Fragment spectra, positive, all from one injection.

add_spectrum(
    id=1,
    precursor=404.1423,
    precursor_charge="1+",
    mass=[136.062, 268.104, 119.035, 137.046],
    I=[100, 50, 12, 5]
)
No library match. Formula candidates: C15H18N9O5+ (score 0.81, explains 100%). The first would be C15H17N9O5 as [M+H]+. If C15H18N9O5+: fragment formulas: 268.104 C10H14N5O4+, 137.046 C5H5N4O+, 136.062 C5H6N5+, 119.035 C5H3N4+. RT 5.0 min. Collision energy 57.

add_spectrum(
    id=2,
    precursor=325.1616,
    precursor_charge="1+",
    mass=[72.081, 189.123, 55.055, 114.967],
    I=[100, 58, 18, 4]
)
Tentatively Valacyclovir, CC(C)C(N)C(=O)OCCOCn1cnc2c(O)nc(N)nc21 (C13H20N6O4, [M+H]+). Likely class: Carboxylic acids and derivatives. Estimated probability 0.57. RT 4.9 min. Collision energy 57.
Peaks: 189.123 = C8H17N2O3+ | 72.081 = C4H10N+ | 55.055 = C4H7+
Structure candidates for C13H20N6O4 [M+H]+, most likely first: Valacyclovir, CC(C)C(N)C(=O)OCCOCn1cnc2c(O)nc(N)nc21 57% | CC(C)C(N)C(=O)OCCOCn1c(N)nc2nc[nH]c2c1=O 4% | something else 39%

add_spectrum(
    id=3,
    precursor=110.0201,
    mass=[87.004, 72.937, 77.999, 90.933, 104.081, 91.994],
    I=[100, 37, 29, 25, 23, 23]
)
Probably not a sample metabolite as such: magnesium adduct ion, MgC2H4N3O+. A better scan would help confirm this. Estimated probability 0.90. RT 4.9 min. Collision energy 57.

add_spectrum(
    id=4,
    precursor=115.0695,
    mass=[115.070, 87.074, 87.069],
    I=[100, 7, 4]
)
Ion formula C4H8N3O+; adduct and structure open. The selected precursor is its M+1 isotope peak. RT 4.9 min. Collision energy 57.

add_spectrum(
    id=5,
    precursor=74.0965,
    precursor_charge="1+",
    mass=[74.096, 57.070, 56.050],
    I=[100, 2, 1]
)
Ion formula C4H12N+; adduct and structure open. May be an in-source fragment. Estimated probability 1.00. RT 5.0 min. Collision energy 57.
Peaks: 74.096 = precursor | 57.070 = C4H9+ (NH3 lost)

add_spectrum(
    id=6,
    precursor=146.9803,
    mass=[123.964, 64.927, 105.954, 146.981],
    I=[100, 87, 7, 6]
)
Reads as inorganic or metal-containing ion. Estimated probability 0.80. RT 5.1 min. Collision energy 57.

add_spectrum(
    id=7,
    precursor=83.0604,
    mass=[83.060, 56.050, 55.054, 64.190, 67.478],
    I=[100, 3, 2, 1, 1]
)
C4H7N2+; most likely C4H6N2 as [M+H]+. No structure assigned. RT 5.1 min. Collision energy 57.

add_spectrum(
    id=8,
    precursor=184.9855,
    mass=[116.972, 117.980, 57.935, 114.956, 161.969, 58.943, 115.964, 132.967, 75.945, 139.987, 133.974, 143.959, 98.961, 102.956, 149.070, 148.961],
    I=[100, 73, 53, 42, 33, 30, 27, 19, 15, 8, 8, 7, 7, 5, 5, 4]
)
Reads as inorganic or metal-containing ion. Estimated probability 0.80. RT 4.9 min. Collision energy 57.

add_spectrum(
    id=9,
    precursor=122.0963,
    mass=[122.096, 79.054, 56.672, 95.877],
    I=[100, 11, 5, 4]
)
Ion formula C8H12N+; adduct and structure open. A better scan would help confirm this. Estimated probability 0.98. RT 5.1 min. Collision energy 57.
Peaks: 122.096 = precursor | 79.054 = C6H7+ (C2H5N lost)

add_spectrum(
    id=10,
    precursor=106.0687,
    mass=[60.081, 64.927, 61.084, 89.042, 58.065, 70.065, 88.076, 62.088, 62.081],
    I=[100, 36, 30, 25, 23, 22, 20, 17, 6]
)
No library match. No formula scored well. Low-mass fragments fit 60.081 C3H10N+, 58.065 C3H8N+. The spectrum may be mixed. RT 5.1 min. Collision energy 57.

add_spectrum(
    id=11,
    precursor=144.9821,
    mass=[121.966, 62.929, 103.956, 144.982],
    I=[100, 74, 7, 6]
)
Reads as inorganic or metal-containing ion. Estimated probability 0.80. RT 5.1 min. Collision energy 57.

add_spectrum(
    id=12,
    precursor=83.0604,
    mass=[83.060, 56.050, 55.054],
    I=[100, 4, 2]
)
C4H7N2+; most likely C4H6N2 as [M+H]+. No structure assigned. Estimated probability 0.93. RT 4.9 min. Collision energy 57.
Peaks: 83.060 = precursor | 56.050 = C3H6N+ (HCN lost)
Structure candidates for C4H6N2 [M+H]+, most likely first: Fomepizole, Cc1cn[nH]c1 35% | 4-methylimidazole, Cc1cnc[nH]1 5% | N-methylpyrazole, Cn1cccn1 4% | 5-methyl-1H-pyrazole, Cc1ccn[nH]1 3% | 1-Methylimidazole, Cn1ccnc1 3% | something else 50%

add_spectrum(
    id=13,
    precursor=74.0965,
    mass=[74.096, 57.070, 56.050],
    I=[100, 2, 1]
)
Ion formula C4H12N+; adduct and structure open. Likely class: Organonitrogen compounds. May be an in-source fragment. Estimated probability 1.00. RT 5.1 min. Collision energy 57.
Peaks: 74.096 = precursor | 57.070 = C4H9+ (NH3 lost)

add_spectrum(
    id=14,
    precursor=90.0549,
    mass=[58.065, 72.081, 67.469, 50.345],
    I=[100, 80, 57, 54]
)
Ion formula C3H8NO2+; adduct and structure open. Some main peaks are unassigned, so the spectrum may be mixed. RT 5.1 min. Collision energy 57.

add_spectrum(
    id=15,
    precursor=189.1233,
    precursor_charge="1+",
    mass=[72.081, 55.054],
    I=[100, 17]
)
Tentatively Val-L-Ala, CC(NC(=O)C(N)C(C)C)C(=O)O or a related isomer (C8H16N2O3, [M+H]+). Estimated probability 0.59. RT 5.0 min. Collision energy 57.
Peaks: 72.081 = C4H10N+ | 55.054 = C4H7+
Structure candidates for C8H16N2O3 [M+H]+, most likely first: Val-L-Ala, CC(NC(=O)C(N)C(C)C)C(=O)O 59% | something else 41%

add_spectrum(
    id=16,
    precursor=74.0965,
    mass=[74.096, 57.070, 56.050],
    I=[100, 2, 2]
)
Tentative composition C4H12N+. May be an in-source fragment. Estimated probability 0.55. RT 5.0 min. Collision energy 57.
Peaks: 74.096 = precursor | 57.070 = C4H9+ (NH3 lost)

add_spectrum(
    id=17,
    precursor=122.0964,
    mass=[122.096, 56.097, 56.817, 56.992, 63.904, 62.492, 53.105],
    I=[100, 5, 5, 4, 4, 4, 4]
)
Ion formula C8H12N+; adduct and structure open. A better scan would help confirm this. RT 5.0 min. Collision energy 57.

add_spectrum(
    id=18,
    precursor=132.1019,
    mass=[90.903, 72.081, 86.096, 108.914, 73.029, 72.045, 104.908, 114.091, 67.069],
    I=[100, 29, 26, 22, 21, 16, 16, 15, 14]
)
C6H14NO2+; most likely C6H13NO2 as [M+H]+. No structure assigned. Some main peaks are unassigned, so the spectrum may be mixed. RT 5.0 min. Collision energy 57.

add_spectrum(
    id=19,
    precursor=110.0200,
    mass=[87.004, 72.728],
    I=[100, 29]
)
Probably not a sample metabolite as such: magnesium adduct ion, MgC2H4N3O+. A better scan would help confirm this. Estimated probability 0.90. RT 5.1 min. Collision energy 57.

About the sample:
Organism: Homo sapiens; Rickettsia parkeri
MS platform: Thermo Q Exactive HF hybrid Orbitrap
This injection: treatment: Rickettsia parkeri infection; time: 4 days; strain: A549; material: A549 cells; genotype: Rickettsia parkeri & human
Data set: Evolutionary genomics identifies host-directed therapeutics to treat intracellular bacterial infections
